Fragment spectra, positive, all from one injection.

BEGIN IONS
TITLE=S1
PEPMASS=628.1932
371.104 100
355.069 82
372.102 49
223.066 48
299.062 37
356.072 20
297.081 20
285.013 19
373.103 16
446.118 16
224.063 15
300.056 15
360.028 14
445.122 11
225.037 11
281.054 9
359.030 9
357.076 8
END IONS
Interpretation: Reads as siloxane background ion. Confidence 0.95. Observed at 345 s.

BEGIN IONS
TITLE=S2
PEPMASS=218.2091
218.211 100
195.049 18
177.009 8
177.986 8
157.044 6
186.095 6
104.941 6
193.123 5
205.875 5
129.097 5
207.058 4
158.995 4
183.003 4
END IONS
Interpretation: Best ion formula, uncertain: C12H28NO2+. A better scan would help confirm this. Observed at 174 s.

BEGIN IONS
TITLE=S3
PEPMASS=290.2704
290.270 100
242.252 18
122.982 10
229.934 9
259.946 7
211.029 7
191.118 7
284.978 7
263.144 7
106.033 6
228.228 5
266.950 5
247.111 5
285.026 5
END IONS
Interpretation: Best ion formula, uncertain: C16H36NO3+. A better scan would help confirm this. Observed at 228 s.

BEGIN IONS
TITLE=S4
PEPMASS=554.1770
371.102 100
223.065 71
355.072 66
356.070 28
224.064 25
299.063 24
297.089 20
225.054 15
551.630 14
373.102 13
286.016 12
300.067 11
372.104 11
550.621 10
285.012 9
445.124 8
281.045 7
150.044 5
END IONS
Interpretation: Reads as siloxane background ion. A better scan would help confirm this. Confidence 0.93. Observed at 326 s.

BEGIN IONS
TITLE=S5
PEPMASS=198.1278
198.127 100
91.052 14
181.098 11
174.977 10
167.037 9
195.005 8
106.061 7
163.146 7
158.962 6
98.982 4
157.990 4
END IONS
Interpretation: Ion formula C14H16N+; adduct and structure open. Observed at 156 s.

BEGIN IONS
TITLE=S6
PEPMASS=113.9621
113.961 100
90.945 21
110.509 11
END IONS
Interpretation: Reads as inorganic or metal-containing ion. A better scan would help confirm this. Confidence 0.74. Observed at 257 s.

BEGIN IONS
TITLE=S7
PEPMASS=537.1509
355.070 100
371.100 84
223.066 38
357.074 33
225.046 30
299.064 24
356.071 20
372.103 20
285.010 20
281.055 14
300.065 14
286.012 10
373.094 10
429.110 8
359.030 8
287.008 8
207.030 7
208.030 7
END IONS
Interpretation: Reads as siloxane background ion. Confidence 0.95. Observed at 326 s.

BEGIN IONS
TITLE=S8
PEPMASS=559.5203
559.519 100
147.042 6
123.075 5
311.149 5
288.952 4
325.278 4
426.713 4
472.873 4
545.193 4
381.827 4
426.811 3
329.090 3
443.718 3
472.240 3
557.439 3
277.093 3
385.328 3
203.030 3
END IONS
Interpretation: Best ion formula, uncertain: C34H68N2NaO2+. This ion alone may not settle the call. Observed at 359 s.

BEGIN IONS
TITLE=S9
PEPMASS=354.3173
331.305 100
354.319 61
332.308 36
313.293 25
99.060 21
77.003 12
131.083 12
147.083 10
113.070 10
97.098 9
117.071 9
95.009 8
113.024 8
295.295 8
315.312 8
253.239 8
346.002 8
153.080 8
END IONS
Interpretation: No annotation. Observed at 348 s.

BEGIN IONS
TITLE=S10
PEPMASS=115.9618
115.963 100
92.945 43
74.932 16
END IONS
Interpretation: Reads as inorganic or metal-containing ion. A better scan would help confirm this. Confidence 0.78. Observed at 361 s.

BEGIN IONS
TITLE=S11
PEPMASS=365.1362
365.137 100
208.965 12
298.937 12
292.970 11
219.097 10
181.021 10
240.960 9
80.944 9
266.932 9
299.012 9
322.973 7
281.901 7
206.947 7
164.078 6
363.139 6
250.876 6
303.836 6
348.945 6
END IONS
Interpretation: Best ion formula, uncertain: C20H22NaO5+. This ion alone may not settle the call. Observed at 197 s.

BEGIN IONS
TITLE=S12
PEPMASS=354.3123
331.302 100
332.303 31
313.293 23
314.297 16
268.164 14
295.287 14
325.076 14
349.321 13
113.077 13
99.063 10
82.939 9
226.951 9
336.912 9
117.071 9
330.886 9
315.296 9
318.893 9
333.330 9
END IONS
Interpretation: Ion formula C23H41NNa+; adduct and structure open. This ion alone may not settle the call. Some main peaks are unassigned, so the spectrum may be mixed. Observed at 302 s.

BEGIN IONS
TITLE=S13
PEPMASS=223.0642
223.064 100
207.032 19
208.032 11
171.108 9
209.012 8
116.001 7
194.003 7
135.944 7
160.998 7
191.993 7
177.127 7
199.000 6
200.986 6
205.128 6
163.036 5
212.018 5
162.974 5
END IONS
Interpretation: Reads as siloxane background ion. A better scan would help confirm this. Confidence 0.93. Observed at 217 s.

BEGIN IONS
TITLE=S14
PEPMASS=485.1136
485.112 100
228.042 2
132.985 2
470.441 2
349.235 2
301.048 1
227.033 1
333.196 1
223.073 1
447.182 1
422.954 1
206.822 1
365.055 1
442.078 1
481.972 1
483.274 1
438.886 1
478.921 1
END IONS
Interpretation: Ion formula C23H21F3N2NaO3S+; adduct and structure open. This ion alone may not settle the call. Observed at 305 s.

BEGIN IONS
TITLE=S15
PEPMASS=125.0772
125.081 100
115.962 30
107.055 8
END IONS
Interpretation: Reads as inorganic or metal-containing ion. A better scan would help confirm this. Confidence 0.75. Observed at 323 s.

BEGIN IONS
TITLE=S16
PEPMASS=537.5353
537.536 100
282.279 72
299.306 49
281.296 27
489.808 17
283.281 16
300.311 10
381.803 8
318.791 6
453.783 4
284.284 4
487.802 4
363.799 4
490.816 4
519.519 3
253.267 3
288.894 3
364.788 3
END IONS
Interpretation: C34H69N2O2+; most likely C34H68N2O2 as [M+H]+. No structure assigned. Likely class: Fatty Acyls. Confidence 0.78. Observed at 358 s.
Annotated peaks: 281.296: C18H37N2+; 282.279: C18H36NO+; 299.306: C18H39N2O+; 519.519: C34H67N2O+; 537.536: C34H69N2O2+ precursor
Candidates for C34H68N2O2 [M+H]+, with the chance of each: N-[2-(hexadecanoylamino)ethyl]hexadecanamide, CCCCCCCCCCCCCCCC(=O)NCCNC(=O)CCCCCCCCCCCCCCC, p=0.22; 2-hexyl-N-[2-(2-hexyldecanoylamino)ethyl]decanamide, CCCCCCCCC(CCCCCC)C(=O)NCCNC(=O)C(CCCCCC)CCCCCCCC, p=0.04; not listed, p=0.74

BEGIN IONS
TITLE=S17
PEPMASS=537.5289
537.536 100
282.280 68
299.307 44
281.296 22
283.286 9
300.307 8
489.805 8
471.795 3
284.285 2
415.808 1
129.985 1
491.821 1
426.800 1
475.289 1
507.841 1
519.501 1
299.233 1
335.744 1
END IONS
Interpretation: [M+H]+ of C34H68N2O2; a weak lead is N-[2-(hexadecanoylamino)ethyl]hexadecanamide, CCCCCCCCCCCCCCCC(=O)NCCNC(=O)CCCCCCCCCCCCCCC or something close to it. Likely class: Fatty Acyls. Confidence 0.63. Observed at 362 s.
Annotated peaks: 281.296: C18H37N2+; 282.280: C18H36NO+; 299.307: C18H39N2O+; 537.536: C34H69N2O2+ precursor
Candidates for C34H68N2O2 [M+H]+, with the chance of each: N-[2-(hexadecanoylamino)ethyl]hexadecanamide, CCCCCCCCCCCCCCCC(=O)NCCNC(=O)CCCCCCCCCCCCCCC, p=0.63; not listed, p=0.37

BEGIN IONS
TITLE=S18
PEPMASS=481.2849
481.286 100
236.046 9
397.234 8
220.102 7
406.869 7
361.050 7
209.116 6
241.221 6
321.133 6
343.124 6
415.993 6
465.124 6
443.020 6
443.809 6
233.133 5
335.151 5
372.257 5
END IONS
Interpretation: Best ion formula, uncertain: C28H43NaO3P+. This ion alone may not settle the call. Observed at 358 s.

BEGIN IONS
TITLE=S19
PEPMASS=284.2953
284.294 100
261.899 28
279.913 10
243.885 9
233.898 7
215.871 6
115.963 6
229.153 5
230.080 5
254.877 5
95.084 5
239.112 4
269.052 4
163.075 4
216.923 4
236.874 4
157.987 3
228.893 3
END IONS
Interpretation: Best ion formula, uncertain: C18H38NO+. A better scan would help confirm this. Observed at 331 s.

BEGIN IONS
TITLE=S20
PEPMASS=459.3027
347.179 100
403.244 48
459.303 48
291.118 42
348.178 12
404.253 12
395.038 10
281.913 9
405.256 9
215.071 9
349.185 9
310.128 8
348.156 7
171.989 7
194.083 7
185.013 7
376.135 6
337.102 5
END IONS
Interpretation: Best ion formula, uncertain: C30H39N2O2+. Some main peaks are unassigned, so the spectrum may be mixed. Observed at 359 s.

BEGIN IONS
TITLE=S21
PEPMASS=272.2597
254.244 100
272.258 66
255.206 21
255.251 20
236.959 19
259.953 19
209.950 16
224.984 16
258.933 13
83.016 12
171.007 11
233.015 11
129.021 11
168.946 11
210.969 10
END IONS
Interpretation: Best ion formula, uncertain: C16H34NO2+. Observed at 231 s.

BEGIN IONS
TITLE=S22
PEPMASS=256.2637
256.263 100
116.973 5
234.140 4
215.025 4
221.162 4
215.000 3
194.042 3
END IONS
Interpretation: Best ion formula, uncertain: C16H34NO+. A better scan would help confirm this. Observed at 308 s.

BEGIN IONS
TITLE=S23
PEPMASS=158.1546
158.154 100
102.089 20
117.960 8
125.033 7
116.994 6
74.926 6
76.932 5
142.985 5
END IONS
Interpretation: Best ion formula, uncertain: C9H20NO+. A better scan would help confirm this. Observed at 214 s.

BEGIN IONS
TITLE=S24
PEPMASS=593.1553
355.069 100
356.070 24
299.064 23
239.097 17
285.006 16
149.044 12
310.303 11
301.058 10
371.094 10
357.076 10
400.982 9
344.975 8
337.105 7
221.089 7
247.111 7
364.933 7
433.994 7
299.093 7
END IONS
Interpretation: Reads as siloxane background ion. A better scan would help confirm this. Confidence 0.92. Observed at 345 s.

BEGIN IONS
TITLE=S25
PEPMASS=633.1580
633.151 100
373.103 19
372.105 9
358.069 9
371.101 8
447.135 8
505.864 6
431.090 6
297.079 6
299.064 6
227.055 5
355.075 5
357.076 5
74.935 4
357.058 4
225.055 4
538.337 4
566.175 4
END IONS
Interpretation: Ranked ion formulas (unconfirmed): C31H30NaO13+ (82% of fragment height). Observed at 346 s.

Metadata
Instrument: maXis
This injection: run type: blank
Study: DrugMetabolism
MassIVE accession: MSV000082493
